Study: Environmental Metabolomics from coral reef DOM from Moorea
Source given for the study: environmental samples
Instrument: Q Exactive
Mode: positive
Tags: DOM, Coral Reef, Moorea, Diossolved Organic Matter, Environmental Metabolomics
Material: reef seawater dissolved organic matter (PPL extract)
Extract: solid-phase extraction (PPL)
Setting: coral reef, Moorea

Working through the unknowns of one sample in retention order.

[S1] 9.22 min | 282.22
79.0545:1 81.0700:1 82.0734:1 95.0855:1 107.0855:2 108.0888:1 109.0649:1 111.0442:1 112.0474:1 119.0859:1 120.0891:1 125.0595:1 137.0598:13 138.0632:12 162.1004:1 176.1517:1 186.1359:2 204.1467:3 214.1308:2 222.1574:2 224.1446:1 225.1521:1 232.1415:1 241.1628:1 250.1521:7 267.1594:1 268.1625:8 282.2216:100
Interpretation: Fragments with one fitting formula: 107.0855 C8H11+, 81.0700 C6H9+, 79.0545 C6H7+.

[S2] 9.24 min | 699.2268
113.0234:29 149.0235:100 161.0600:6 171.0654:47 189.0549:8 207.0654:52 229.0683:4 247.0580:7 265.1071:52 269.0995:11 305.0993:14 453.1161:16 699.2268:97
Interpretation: Fragments with one fitting formula: 171.0654 C8H11O4+, 113.0234 C5H5O3+.

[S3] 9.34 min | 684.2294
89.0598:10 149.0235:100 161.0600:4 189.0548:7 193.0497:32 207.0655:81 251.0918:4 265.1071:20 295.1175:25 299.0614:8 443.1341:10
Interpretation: Fragments with one fitting formula: 89.0598 C4H9O2+.

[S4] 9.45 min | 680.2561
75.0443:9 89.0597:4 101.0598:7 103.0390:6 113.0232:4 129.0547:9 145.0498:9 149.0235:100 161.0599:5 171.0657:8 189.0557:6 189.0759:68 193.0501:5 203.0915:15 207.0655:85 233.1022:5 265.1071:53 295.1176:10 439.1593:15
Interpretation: Fragments with one fitting formula: 171.0657 C8H11O4+, 145.0498 C6H9O4+, 129.0547 C6H9O3+, 103.0390 C4H7O3+, 101.0598 C5H9O2+, 75.0443 C3H7O2+.

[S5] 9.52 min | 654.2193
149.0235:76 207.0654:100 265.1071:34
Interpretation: Not annotated.

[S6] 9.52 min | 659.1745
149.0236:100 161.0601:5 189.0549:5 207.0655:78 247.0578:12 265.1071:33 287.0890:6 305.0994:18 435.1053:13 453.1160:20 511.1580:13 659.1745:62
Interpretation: Not annotated.

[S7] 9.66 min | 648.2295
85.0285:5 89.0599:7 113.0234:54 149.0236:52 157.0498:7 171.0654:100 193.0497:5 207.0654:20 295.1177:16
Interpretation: Fragments with one fitting formula: 171.0654 C8H11O4+, 157.0498 C7H9O4+, 113.0234 C5H5O3+, 89.0599 C4H9O2+, 85.0285 C4H5O2+.

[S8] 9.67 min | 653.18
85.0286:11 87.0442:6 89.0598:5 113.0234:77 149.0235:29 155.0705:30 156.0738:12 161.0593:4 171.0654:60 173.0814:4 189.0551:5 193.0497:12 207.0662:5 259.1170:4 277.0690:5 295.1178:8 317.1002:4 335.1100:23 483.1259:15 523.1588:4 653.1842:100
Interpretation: Fragments with one fitting formula: 173.0814 C8H13O4+, 171.0654 C8H11O4+, 155.0705 C8H11O3+, 113.0234 C5H5O3+, 89.0598 C4H9O2+, 87.0442 C4H7O2+, 85.0286 C4H5O2+.

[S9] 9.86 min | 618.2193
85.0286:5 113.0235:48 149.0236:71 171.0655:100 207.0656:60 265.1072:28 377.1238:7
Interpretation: Fragments with one fitting formula: 171.0655 C8H11O4+, 113.0235 C5H5O3+, 85.0286 C4H5O2+.

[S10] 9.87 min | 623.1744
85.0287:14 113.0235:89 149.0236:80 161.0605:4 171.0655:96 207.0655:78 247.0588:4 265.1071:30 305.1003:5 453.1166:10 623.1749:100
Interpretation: Fragments with one fitting formula: 171.0655 C8H11O4+, 113.0235 C5H5O3+, 85.0287 C4H5O2+.

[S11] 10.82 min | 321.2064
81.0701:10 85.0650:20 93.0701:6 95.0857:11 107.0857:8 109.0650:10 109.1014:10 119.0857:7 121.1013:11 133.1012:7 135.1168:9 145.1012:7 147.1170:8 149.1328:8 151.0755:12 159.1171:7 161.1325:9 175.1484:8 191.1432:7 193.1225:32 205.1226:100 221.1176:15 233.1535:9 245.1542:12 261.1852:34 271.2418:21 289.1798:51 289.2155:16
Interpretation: Fragments with one fitting formula: 161.1325 C12H17+, 159.1171 C12H15+, 151.0755 C9H11O2+, 149.1328 C11H17+, 147.1170 C11H15+, 145.1012 C11H13+, 135.1168 C10H15+, 133.1012 C10H13+, 121.1013 C9H13+, 119.0857 C9H11+, 109.1014 C8H13+, 109.0650 C7H9O+, 107.0857 C8H11+, 95.0857 C7H11+, 93.0701 C7H9+, 85.0650 C5H9O+, 81.0701 C6H9+.

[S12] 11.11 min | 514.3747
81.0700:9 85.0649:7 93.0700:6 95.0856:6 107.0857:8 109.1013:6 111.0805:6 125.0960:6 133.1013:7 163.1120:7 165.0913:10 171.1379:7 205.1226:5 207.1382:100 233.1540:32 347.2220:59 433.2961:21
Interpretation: Fragments with one fitting formula: 171.1379 C10H19O2+, 165.0913 C10H13O2+, 163.1120 C11H15O+, 133.1013 C10H13+, 125.0960 C8H13O+, 111.0805 C7H11O+, 109.1013 C8H13+, 107.0857 C8H11+, 95.0856 C7H11+, 93.0700 C7H9+, 85.0649 C5H9O+, 81.0700 C6H9+.

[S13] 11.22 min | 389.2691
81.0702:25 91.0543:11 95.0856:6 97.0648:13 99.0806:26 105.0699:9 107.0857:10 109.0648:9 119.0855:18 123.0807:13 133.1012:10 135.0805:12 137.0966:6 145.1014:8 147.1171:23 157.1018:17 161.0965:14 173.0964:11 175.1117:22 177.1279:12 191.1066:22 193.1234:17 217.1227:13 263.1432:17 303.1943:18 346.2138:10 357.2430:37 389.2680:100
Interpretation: Fragments with one fitting formula: 157.1018 C12H13+, 147.1171 C11H15+, 145.1014 C11H13+, 137.0966 C9H13O+, 135.0805 C9H11O+, 133.1012 C10H13+, 123.0807 C8H11O+, 119.0855 C9H11+, 109.0648 C7H9O+, 107.0857 C8H11+, 105.0699 C8H9+, 99.0806 C6H11O+, 97.0648 C6H9O+, 95.0856 C7H11+, 91.0543 C7H7+, 81.0702 C6H9+.

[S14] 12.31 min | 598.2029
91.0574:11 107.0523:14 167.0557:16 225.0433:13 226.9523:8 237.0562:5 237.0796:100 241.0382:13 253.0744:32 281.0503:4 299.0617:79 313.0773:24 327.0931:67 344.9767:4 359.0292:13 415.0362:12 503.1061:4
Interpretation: Likely siloxane background ion. (p = 0.95)
